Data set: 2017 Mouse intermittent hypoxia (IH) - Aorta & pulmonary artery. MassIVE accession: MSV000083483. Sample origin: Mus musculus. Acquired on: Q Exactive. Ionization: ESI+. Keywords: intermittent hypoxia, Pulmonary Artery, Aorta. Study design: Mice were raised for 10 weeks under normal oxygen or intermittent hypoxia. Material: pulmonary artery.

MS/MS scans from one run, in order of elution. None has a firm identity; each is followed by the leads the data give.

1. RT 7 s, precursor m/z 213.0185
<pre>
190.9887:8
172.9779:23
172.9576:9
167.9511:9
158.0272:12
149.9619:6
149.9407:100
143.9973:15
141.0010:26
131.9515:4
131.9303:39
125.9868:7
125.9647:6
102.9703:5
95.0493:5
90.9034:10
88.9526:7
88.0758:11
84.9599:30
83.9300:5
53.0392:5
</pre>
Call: Reads as inorganic or metal-containing ion.

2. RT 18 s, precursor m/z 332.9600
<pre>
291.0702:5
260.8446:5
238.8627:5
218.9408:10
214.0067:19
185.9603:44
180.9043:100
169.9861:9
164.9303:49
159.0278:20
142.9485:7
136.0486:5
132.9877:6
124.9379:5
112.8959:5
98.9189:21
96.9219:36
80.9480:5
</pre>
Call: Reads as inorganic or metal-containing ion.

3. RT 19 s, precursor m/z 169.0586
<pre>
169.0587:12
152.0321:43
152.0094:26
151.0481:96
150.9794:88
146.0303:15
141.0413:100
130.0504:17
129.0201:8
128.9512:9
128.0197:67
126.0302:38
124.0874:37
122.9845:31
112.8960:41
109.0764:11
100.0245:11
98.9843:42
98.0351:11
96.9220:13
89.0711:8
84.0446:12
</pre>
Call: Ion formula C5H10N2NaO3+; adduct and structure open. A better scan would help confirm this.

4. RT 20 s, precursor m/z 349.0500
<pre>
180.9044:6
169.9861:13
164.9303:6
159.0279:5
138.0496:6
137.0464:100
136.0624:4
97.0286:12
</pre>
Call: By mass alone: 137.0464 C5H5N4O+, 97.0286 C5H5O2+. Ranked ion formulas (unconfirmed): C13H15ClN4NaO2S+, score 0.11.

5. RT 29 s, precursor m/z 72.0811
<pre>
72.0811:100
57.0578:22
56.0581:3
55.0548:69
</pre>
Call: Ion formula probably C4H10N+. Possibly formed in the source.
Peak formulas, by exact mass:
- 72.0811 = precursor
- 55.0548 = C4H7+ (NH3 lost)

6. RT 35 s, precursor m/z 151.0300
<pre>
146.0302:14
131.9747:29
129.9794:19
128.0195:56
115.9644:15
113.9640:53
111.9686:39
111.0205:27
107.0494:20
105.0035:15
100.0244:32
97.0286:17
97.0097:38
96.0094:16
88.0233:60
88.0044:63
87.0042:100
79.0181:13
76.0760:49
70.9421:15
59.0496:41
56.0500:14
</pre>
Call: Unassigned.

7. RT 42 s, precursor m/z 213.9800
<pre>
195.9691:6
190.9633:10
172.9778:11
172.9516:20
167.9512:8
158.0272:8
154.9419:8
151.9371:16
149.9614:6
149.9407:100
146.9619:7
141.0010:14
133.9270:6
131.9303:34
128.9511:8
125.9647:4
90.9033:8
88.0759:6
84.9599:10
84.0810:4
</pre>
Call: Reads as inorganic or metal-containing ion.

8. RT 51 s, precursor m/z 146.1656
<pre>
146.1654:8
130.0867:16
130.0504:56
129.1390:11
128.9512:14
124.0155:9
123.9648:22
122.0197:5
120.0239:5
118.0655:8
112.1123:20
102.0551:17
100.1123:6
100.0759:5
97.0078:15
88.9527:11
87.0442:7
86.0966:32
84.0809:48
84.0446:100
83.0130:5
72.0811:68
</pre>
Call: Ion formula C7H20N3+; adduct and structure open. Much of the strong signal is not assigned to this ion.

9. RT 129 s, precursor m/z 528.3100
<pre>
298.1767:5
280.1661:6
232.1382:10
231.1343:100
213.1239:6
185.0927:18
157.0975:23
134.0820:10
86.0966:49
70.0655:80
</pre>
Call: By mass alone: 157.0975 C7H13N2O2+, 134.0820 C5H12NO3+, 86.0966 C5H12N+, 70.0655 C4H8N+. Ranked ion formulas (unconfirmed): C26H46N3O6S+, score 0.12.

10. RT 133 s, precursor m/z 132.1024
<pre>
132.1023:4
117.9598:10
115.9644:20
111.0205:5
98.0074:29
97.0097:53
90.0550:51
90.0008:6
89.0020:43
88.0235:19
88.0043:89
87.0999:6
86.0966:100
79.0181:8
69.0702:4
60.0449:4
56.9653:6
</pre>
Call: Ion C6H14NO2+, likely [M+H]+ of C6H13NO2; structure open. Much of the strong signal is not assigned to this ion.

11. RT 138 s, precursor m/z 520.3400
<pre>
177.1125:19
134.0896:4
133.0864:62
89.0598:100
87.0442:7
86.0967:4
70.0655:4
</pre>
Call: Ion formula probably C26H51NO7P+. This spectrum alone may not be enough to confirm it.
Peak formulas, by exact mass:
- 87.0442 = C4H7O2+
- 86.0967 = C5H12N+
- 70.0655 = C4H8N+

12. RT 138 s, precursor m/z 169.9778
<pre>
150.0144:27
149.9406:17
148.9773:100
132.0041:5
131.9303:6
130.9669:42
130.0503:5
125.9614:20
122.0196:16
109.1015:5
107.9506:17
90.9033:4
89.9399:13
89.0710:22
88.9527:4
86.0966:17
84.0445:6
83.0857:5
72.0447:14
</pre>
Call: Reads as inorganic or metal-containing ion.

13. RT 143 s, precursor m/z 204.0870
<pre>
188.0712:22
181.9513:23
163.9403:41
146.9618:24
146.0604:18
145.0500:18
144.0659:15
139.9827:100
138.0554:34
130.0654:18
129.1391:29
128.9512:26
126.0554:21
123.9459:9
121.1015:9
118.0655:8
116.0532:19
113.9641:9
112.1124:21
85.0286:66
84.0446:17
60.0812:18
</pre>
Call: Ion formula probably C8H14NO5+. Much of the strong signal is not assigned to this ion.

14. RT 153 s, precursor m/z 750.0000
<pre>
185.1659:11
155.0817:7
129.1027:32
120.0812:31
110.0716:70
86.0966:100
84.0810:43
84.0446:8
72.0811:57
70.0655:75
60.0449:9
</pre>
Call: By mass alone: 155.0817 C7H11N2O2+, 129.1027 C6H13N2O+, 120.0812 C8H10N+, 110.0716 C5H8N3+, 86.0966 C5H12N+, 84.0810 C5H10N+, 84.0446 C4H6NO+, 72.0811 C4H10N+, 70.0655 C4H8N+, 60.0449 C2H6NO+.

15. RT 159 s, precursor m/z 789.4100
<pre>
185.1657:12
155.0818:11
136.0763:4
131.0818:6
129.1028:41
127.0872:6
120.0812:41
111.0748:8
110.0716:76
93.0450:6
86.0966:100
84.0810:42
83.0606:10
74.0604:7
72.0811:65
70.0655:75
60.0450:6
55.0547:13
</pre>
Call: By mass alone: 155.0818 C7H11N2O2+, 131.0818 C5H11N2O2+, 129.1028 C6H13N2O+, 127.0872 C6H11N2O+, 120.0812 C8H10N+, 110.0716 C5H8N3+, 93.0450 C5H5N2+, 86.0966 C5H12N+, 84.0810 C5H10N+, 83.0606 C4H7N2+, 74.0604 C3H8NO+, 72.0811 C4H10N+, 70.0655 C4H8N+, 60.0450 C2H6NO+, 55.0547 C4H7+.

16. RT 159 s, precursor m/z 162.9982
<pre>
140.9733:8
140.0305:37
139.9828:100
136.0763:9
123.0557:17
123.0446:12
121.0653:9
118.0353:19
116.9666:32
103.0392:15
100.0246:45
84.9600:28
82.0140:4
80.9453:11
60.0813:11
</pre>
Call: No confident match or formula.

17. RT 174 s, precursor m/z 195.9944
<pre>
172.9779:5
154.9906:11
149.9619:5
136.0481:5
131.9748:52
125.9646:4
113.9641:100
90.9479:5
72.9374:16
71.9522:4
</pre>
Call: Reads as inorganic or metal-containing ion.

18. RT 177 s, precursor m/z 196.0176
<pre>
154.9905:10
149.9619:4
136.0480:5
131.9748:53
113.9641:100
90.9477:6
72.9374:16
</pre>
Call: Reads as inorganic or metal-containing ion.

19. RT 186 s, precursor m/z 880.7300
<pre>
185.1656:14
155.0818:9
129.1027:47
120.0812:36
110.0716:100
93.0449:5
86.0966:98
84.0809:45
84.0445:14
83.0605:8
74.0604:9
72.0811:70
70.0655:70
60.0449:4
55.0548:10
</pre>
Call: By mass alone: 155.0818 C7H11N2O2+, 129.1027 C6H13N2O+, 120.0812 C8H10N+, 110.0716 C5H8N3+, 86.0966 C5H12N+, 84.0809 C5H10N+, 84.0445 C4H6NO+, 83.0605 C4H7N2+, 74.0604 C3H8NO+, 72.0811 C4H10N+, 70.0655 C4H8N+, 55.0548 C4H7+.

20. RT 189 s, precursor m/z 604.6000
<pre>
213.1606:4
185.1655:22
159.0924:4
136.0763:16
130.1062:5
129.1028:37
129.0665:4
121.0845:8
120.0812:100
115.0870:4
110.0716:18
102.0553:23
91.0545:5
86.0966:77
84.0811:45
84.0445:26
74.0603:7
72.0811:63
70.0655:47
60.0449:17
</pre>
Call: By mass alone: 136.0763 C8H10NO+, 129.1028 C6H13N2O+, 120.0812 C8H10N+, 110.0716 C5H8N3+, 102.0553 C4H8NO2+, 86.0966 C5H12N+, 84.0811 C5H10N+, 84.0445 C4H6NO+, 74.0603 C3H8NO+, 72.0811 C4H10N+, 70.0655 C4H8N+, 60.0449 C2H6NO+.

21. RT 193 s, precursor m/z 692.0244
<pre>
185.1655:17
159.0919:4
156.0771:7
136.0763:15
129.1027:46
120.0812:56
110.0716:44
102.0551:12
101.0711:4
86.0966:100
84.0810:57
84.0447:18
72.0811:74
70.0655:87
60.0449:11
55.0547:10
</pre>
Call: By mass alone: 156.0771 C6H10N3O2+, 136.0763 C8H10NO+, 129.1027 C6H13N2O+, 120.0812 C8H10N+, 110.0716 C5H8N3+, 102.0551 C4H8NO2+, 86.0966 C5H12N+, 84.0810 C5H10N+, 84.0447 C4H6NO+, 72.0811 C4H10N+, 70.0655 C4H8N+, 60.0449 C2H6NO+, 55.0547 C4H7+.

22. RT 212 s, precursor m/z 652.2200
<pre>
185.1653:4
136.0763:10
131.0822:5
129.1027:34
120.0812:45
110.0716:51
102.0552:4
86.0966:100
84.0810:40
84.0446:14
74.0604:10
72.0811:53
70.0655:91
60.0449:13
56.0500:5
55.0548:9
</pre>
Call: By mass alone: 136.0763 C8H10NO+, 129.1027 C6H13N2O+, 120.0812 C8H10N+, 110.0716 C5H8N3+, 86.0966 C5H12N+, 84.0810 C5H10N+, 84.0446 C4H6NO+, 74.0604 C3H8NO+, 72.0811 C4H10N+, 70.0655 C4H8N+, 60.0449 C2H6NO+, 55.0548 C4H7+. Ranked ion formulas (unconfirmed): C25H38N3O17+, score 0.19.
